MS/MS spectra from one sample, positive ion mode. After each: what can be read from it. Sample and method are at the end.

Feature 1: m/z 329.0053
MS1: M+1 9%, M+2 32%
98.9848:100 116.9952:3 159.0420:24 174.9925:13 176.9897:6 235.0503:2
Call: Best ion formula, uncertain: C9H19Cl3O4P+. The selected precursor is its M+2 isotope peak. Retention time: 675 s. Collision energy 27.5.

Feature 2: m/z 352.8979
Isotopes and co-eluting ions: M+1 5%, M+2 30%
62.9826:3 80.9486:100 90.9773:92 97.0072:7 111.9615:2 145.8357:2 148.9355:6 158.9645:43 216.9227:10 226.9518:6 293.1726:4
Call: Likely inorganic or metal-containing ion. Retention time: 676 s. Collision energy 27.5.

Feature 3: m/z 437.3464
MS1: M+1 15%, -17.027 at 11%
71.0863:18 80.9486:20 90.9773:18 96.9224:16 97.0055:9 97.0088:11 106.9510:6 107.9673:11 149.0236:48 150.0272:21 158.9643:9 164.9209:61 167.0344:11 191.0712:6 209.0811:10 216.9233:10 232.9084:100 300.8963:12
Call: The ion is C26H46NO4+. The selected precursor is its M+1 isotope peak. Retention time: 667 s. Collision energy 27.5.

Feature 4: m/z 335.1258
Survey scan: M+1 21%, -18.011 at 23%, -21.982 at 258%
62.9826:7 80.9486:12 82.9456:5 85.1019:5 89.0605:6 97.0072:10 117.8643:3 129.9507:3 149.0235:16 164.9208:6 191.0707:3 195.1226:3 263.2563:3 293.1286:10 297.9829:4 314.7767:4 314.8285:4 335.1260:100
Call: The ion is C19H20NaO4+. Another ion of the same compound would help confirm this. Retention time: 702 s. Collision energy 27.5.

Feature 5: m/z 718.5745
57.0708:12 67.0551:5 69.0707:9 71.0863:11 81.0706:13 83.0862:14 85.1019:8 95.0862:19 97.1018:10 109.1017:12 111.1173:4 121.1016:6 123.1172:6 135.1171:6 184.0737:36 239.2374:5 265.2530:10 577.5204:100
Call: Likely formula C40H80NO7P ([M+H]+, ion C40H81NO7P+). Likely class: Glycerophospholipids. This scan alone may not settle the call. The spectrum may be mixed. Retention time: 684 s. Collision energy 27.5.
Peak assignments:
- 577.5204 C37H69O4+
- 265.2530 C18H33O+
- 239.2374 C16H31O+
- 184.0737 C5H15NO4P+
- 135.1171 C10H15+
- 123.1172 C9H15+
- 121.1016 C9H13+
- 111.1173 C8H15+
- 109.1017 C8H13+
- 97.1018 C7H13+
- 95.0862 C7H11+
- 85.1019 C6H13+
- 83.0862 C6H11+
- 81.0706 C6H9+
- 71.0863 C5H11+
- 69.0707 C5H9+
- 67.0551 C5H7+
- 57.0708 C4H9+

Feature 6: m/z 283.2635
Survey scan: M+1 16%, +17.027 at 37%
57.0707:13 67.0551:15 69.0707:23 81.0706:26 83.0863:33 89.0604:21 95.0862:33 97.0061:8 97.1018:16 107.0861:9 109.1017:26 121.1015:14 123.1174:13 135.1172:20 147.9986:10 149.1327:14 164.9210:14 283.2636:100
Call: Likely formula C18H34O2 ([M+H]+, ion C18H35O2+). Retention time: 668 s. Collision energy 27.5.
Peak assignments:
- 283.2636 C18H35O2+ precursor
- 149.1327 C11H17+
- 135.1172 C10H15+
- 123.1174 C9H15+
- 121.1015 C9H13+
- 109.1017 C8H13+
- 107.0861 C8H11+
- 97.1018 C7H13+
- 95.0862 C7H11+
- 83.0863 C6H11+
- 81.0706 C6H9+
- 69.0707 C5H9+
- 67.0551 C5H7+
- 57.0707 C4H9+

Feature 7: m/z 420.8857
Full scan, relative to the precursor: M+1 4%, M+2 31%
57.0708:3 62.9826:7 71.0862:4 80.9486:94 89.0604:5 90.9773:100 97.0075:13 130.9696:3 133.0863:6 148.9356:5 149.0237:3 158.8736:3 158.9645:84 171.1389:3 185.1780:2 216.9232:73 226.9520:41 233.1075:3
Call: Likely inorganic or metal-containing ion. Retention time: 667 s. Collision energy 27.5.

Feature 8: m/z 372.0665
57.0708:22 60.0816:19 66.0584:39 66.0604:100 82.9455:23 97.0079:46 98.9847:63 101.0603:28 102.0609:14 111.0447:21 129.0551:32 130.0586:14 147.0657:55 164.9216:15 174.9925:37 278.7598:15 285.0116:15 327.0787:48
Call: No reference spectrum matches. No formula scored well. Low-mass fragments fit 147.0657 C6H11O4+, 129.0551 C6H9O3+, 111.0447 C6H7O2+, 101.0603 C5H9O2+. The spectrum may be mixed. Retention time: 671 s. Collision energy 27.5.

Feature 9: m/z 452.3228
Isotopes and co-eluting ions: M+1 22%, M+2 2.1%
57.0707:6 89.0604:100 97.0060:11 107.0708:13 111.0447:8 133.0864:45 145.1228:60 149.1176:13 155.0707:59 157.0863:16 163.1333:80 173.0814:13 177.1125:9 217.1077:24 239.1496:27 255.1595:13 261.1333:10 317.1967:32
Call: [M+NH4]+ of C22H42O8, probably Bis[2-(2-butoxyethoxy)ethyl] hexandioate, CCCCOCCOCCOC(=O)CCCCC(=O)OCCOCCOCCCC. Retention time: 694 s. Collision energy 27.5.
Chance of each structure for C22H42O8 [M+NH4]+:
- Bis[2-(2-butoxyethoxy)ethyl] hexandioate, CCCCOCCOCCOC(=O)CCCCC(=O)OCCOCCOCCCC: 72%
- other: 28%
Peak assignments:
- 239.1496 C10H23O6+
- 217.1077 C10H17O5+
- 177.1125 C8H17O4+
- 173.0814 C8H13O4+
- 163.1333 C8H19O3+ (piece *OCCOCCOCCCC)
- 157.0863 C8H13O3+
- 155.0707 C8H11O3+
- 149.1176 C7H17O3+
- 145.1228 C8H17O2+ (piece *CCOCCOCCCC)
- 133.0864 C6H13O3+
- 111.0447 C6H7O2+
- 107.0708 C4H11O3+
- 89.0604 C4H9O2+
- 57.0707 C4H9+ (piece *CCCC)

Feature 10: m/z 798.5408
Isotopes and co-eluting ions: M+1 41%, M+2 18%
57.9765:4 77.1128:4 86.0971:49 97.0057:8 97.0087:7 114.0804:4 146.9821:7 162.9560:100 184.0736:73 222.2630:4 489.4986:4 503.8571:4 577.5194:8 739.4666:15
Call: Likely formula C42H82NO8P ([M+K]+, ion C42H82KNO8P+). Likely class: Glycerophospholipids. Retention time: 690 s. Collision energy 27.5.
Peak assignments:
- 577.5194 C37H69O4+
- 162.9560 C2H5KO4P+
- 86.0971 C5H12N+

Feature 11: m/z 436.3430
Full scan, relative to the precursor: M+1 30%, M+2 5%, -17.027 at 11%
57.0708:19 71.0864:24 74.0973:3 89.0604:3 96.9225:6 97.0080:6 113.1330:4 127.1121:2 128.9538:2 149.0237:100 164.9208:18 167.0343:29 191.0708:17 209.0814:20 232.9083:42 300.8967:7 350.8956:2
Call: [M+NH4]+ of C26H42O4; a weak lead is Diisononyl phthalate, CC(C)CCCCCCOC(=O)c1ccccc1C(=O)OCCCCCCC(C)C or something close to it. Likely class: Benzene and substituted derivatives. Retention time: 701 s. Collision energy 27.5.
Chance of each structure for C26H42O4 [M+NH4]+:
- Diisononyl phthalate, CC(C)CCCCCCOC(=O)c1ccccc1C(=O)OCCCCCCC(C)C: 27%
- 3-O-pentadecyl 1-O-propyl benzene-1,3-dicarboxylate, CCCCCCCCCCCCCCCOC(=O)c1cccc(C(=O)OCCC)c1: 3%
- Dinonyl phthalate, CCCCCCCCCOC(=O)c1ccccc1C(=O)OCCCCCCCCC: 3%
- Octyl decyl phthalate, CCCCCCCCCCOC(=O)c1ccccc1C(=O)OCCCCCCCC: 3%
- other: 64%
Peak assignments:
- 209.0814 C11H13O4+
- 191.0708 C11H11O3+
- 167.0343 C8H7O4+
- 149.0237 C8H5O3+
- 71.0864 C5H11+
- 57.0708 C4H9+

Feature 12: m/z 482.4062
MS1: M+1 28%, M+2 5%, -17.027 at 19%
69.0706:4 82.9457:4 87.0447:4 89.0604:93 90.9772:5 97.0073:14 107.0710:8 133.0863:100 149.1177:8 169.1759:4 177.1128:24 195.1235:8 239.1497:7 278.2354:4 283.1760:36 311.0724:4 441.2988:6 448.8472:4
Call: Likely formula C25H52O7 ([M+NH4]+, ion C25H56NO7+). Likely class: Organooxygen compounds. Retention time: 671 s. Collision energy 27.5.
Chance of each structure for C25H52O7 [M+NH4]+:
- CCCCCCCCCCCCCOCCOCCOCCOCCOCCOCCO: 27%
- CCCCCCCCCCCC(C)OCCOCCOCCOCCOCCOCCO (in silico): 8%
- other: 65%
Peak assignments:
- 283.1760 C12H27O7+
- 239.1497 C10H23O6+
- 195.1235 C8H19O5+
- 149.1177 C7H17O3+
- 107.0710 C4H11O3+
- 87.0447 C4H7O2+
- 69.0706 C5H9+

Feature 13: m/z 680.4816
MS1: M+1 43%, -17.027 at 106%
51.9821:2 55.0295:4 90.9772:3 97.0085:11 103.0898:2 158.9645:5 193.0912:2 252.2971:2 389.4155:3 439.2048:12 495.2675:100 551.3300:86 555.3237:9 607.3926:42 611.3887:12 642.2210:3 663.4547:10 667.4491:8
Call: [M+NH4]+ of C42H63O4P; best candidate, uncertain: Tris(2,4-di-tert-butylphenyl)phosphate, CC(C)(C)c1ccc(OP(=O)(Oc2ccc(C(C)(C)C)cc2C(C)(C)C)Oc2ccc(C(C)(C)C)cc2C(C)(C)C)c(C(C)(C)C)c1. Likely class: Organic phosphoric acids and derivatives. Retention time: 696 s. Collision energy 27.5.
Chance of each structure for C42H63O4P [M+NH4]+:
- Tris(2,4-di-tert-butylphenyl)phosphate, CC(C)(C)c1ccc(OP(=O)(Oc2ccc(C(C)(C)C)cc2C(C)(C)C)Oc2ccc(C(C)(C)C)cc2C(C)(C)C)c(C(C)(C)C)c1: 64%
- other: 36%
Peak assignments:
- 663.4547 C42H64O4P+ (NH3 lost)
- 607.3926 C38H56O4P+ (C4H11N lost)
- 551.3300 C34H48O4P+
- 495.2675 C30H40O4P+
- 439.2048 C26H32O4P+

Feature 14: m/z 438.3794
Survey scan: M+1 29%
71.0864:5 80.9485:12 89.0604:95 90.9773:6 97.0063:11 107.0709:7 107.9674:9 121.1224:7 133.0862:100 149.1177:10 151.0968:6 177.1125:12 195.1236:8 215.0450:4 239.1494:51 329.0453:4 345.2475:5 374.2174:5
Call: Likely formula C23H48O6 ([M+NH4]+, ion C23H52NO6+). Likely class: Organooxygen compounds. Retention time: 684 s. Collision energy 27.5.
Chance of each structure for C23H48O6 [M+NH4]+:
- 2-[2-[2-[2-(2-tridecoxyethoxy)ethoxy]ethoxy]ethoxy]ethanol, CCCCCCCCCCCCCOCCOCCOCCOCCOCCO: 13%
- CCCCCCCCCCCC(C)OCCOCCOCCOCCOCCO (in silico): 8%
- CCCCCCCC(CCCCC)OCCOCCOCCOCCOCCO: 3%
- other: 76%
Peak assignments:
- 239.1494 C10H23O6+
- 195.1236 C8H19O5+
- 151.0968 C6H15O4+
- 149.1177 C7H17O3+
- 107.0709 C4H11O3+
- 71.0864 C5H11+

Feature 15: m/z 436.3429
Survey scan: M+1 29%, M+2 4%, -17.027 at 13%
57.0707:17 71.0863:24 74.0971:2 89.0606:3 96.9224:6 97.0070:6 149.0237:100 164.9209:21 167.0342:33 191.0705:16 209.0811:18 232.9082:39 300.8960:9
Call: [M+NH4]+ of C26H42O4; a weak lead is Diisononyl phthalate, CC(C)CCCCCCOC(=O)c1ccccc1C(=O)OCCCCCCC(C)C or something close to it. Likely class: Benzene and substituted derivatives. Retention time: 669 s. Collision energy 27.5.
Chance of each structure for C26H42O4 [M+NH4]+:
- Diisononyl phthalate, CC(C)CCCCCCOC(=O)c1ccccc1C(=O)OCCCCCCC(C)C: 27%
- 3-O-pentadecyl 1-O-propyl benzene-1,3-dicarboxylate, CCCCCCCCCCCCCCCOC(=O)c1cccc(C(=O)OCCC)c1: 3%
- Dinonyl phthalate, CCCCCCCCCOC(=O)c1ccccc1C(=O)OCCCCCCCCC: 3%
- Octyl decyl phthalate, CCCCCCCCCCOC(=O)c1ccccc1C(=O)OCCCCCCCC: 3%
- other: 64%
Peak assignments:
- 209.0811 C11H13O4+
- 191.0705 C11H11O3+
- 167.0342 C8H7O4+
- 149.0237 C8H5O3+
- 71.0863 C5H11+
- 57.0707 C4H9+

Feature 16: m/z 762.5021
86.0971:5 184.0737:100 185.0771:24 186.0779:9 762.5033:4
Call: Best ion formula, uncertain: C41H74NNaO8P+. Likely class: Glycerophospholipids. The spectrum may be mixed. Retention time: 687 s. Collision energy 27.5.
Peak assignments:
- 762.5033 C41H74NNaO8P+ precursor
- 86.0971 C5H12N+

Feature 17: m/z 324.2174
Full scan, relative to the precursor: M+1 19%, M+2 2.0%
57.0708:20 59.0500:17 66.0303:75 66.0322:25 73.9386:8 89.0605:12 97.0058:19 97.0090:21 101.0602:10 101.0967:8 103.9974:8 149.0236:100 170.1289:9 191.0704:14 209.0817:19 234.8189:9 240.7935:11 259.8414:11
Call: The ion is C18H30NO4+. This scan alone may not settle the call. Retention time: 669 s. Collision energy 27.5.

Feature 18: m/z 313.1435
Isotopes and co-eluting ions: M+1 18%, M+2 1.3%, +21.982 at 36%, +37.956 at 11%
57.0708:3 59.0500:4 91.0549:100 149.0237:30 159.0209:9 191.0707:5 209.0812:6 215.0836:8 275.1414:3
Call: [M+H]+ of C19H20O4; probably Benzyl butyl phthalate, CCCCOC(=O)c1ccccc1C(=O)OCc1ccccc1 or a near isomer. Likely class: Benzene and substituted derivatives. Retention time: 683 s. Collision energy 27.5.
Chance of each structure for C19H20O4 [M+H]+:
- Benzyl butyl phthalate, CCCCOC(=O)c1ccccc1C(=O)OCc1ccccc1: 83%
- other: 17%
Peak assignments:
- 209.0812 C11H13O4+
- 191.0707 C11H11O3+
- 149.0237 C8H5O3+
- 91.0549 C7H7+

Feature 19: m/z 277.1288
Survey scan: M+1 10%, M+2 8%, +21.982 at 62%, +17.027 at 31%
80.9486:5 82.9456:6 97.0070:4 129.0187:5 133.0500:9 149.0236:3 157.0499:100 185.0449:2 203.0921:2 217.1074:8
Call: [M+H]+ of C12H20O7, probably Triethyl citrate, CCOC(=O)CC(O)(CC(=O)OCC)C(=O)OCC. Likely class: Carboxylic acids and derivatives. Retention time: 703 s. Collision energy 27.5.
Chance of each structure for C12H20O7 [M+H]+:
- Triethyl citrate, CCOC(=O)CC(O)(CC(=O)OCC)C(=O)OCC: 88%
- other: 12%
Peak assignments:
- 217.1074 C10H17O5+ (C2H4O2 lost)
- 157.0499 C7H9O4+
- 133.0500 C5H9O4+
- 129.0187 C5H5O4+

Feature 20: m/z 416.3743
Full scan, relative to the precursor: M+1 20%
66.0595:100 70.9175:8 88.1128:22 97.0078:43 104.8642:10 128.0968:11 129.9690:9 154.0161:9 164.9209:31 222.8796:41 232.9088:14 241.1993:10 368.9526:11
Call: Best ion formula, uncertain: C24H50NO4+. This scan alone may not settle the call. Some main peaks are unassigned, so the spectrum may be mixed. Retention time: 700 s. Collision energy 27.5.

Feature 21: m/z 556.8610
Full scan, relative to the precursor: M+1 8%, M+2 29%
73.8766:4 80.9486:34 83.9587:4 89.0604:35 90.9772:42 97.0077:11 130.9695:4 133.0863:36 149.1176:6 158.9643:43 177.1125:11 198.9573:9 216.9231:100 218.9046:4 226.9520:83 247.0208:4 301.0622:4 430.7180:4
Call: Likely inorganic or metal-containing ion. Retention time: 668 s. Collision energy 27.5.

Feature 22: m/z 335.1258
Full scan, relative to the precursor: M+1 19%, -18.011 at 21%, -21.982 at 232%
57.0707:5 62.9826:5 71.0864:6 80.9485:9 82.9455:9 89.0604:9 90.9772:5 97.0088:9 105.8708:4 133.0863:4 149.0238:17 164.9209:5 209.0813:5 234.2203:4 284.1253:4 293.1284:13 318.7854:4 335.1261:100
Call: The ion is C19H20NaO4+. Another ion of the same compound would help confirm this. Retention time: 670 s. Collision energy 27.5.

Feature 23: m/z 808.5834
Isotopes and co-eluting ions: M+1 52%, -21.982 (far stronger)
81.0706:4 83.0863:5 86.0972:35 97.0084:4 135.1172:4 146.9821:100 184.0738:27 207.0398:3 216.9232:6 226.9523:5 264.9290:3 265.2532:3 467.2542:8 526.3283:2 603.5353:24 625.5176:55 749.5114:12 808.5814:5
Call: Likely formula C44H84NO8P ([M+Na]+, ion C44H84NNaO8P+). Likely class: Glycerophospholipids. Retention time: 673 s. Collision energy 27.5.
Peak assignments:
- 808.5814 C44H84NNaO8P+ precursor
- 749.5114 C41H75NaO8P+ (C3H9N lost)
- 467.2542 C23H41NaO6P+
- 146.9821 C2H5NaO4P+
- 86.0972 C5H12N+
- 83.0863 C6H11+

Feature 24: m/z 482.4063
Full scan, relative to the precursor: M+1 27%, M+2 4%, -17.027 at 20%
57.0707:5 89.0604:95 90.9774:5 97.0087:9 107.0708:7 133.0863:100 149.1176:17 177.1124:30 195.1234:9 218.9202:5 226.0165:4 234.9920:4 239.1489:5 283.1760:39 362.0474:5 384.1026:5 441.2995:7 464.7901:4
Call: Likely formula C25H52O7 ([M+NH4]+, ion C25H56NO7+). Likely class: Organooxygen compounds. Retention time: 703 s. Collision energy 27.5.
Chance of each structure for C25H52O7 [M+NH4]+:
- CCCCCCCCCCCCCOCCOCCOCCOCCOCCOCCO: 27%
- CCCCCCCCCCCC(C)OCCOCCOCCOCCOCCOCCO (in silico): 8%
- other: 65%
Peak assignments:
- 283.1760 C12H27O7+
- 239.1489 C10H23O6+
- 195.1234 C8H19O5+
- 149.1176 C7H17O3+
- 107.0708 C4H11O3+
- 57.0707 C4H9+

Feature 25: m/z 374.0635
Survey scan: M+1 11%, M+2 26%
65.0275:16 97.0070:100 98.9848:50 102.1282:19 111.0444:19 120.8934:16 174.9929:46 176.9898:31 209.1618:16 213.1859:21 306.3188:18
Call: Likely inorganic or metal-containing ion. This scan alone may not settle the call. Retention time: 698 s. Collision energy 27.5.

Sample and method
Organism or sample type: Homo sapiens
Acquired on: Thermo Q Exactive Orbitrap
Sample: strain: TERT-hWA; time: day 19; material: Adipocyte spheroids; treatment: adipogenic differentiation cocktail; method: ACN phase; reversed phase C18; positive mode; extract: ACN phase
Study: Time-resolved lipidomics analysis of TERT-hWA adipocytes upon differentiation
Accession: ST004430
